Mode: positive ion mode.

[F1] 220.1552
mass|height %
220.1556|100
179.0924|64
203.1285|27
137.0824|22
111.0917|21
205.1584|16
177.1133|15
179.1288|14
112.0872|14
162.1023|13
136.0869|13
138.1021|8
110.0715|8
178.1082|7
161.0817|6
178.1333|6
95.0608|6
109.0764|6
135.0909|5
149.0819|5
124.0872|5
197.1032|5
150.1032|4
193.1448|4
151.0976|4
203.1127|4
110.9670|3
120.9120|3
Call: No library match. Formula: undetermined. Low-mass fragments fit 162.1023 C9H12N3+, 138.1021 C7H12N3+, 136.0869 C7H10N3+, 135.0909 C8H11N2+, 111.0917 C6H11N2+, 109.0764 C6H9N2+, 95.0608 C5H7N2+. Retention 654 s.

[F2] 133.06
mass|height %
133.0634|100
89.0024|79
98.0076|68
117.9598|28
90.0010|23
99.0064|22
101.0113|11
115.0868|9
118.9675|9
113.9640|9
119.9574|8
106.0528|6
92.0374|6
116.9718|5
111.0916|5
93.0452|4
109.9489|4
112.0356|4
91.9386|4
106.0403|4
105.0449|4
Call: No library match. Formula: undetermined. Retention 688 s.

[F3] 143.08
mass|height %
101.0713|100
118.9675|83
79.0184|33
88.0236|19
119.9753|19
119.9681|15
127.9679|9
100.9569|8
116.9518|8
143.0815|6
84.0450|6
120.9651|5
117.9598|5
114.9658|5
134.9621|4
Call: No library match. Formula: undetermined. Low-mass fragments fit 101.0713 C4H9N2O+. Retention 714 s.

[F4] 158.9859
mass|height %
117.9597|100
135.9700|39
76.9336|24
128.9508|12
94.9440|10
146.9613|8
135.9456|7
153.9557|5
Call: Likely inorganic or metal-containing ion. (p = 0.80). Retention 715 s.

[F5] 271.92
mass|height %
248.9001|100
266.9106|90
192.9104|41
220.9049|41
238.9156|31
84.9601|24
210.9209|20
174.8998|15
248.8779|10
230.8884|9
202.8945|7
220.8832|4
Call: Likely inorganic or metal-containing ion. (p = 0.80). Retention 720 s.

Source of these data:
Organism: Homo sapiens
Acquired on: Q Exactive
Material: feces
Method: Q Exactive
Dataset: AMG SeedGrant
Tags: fecal, American gut, uk gut
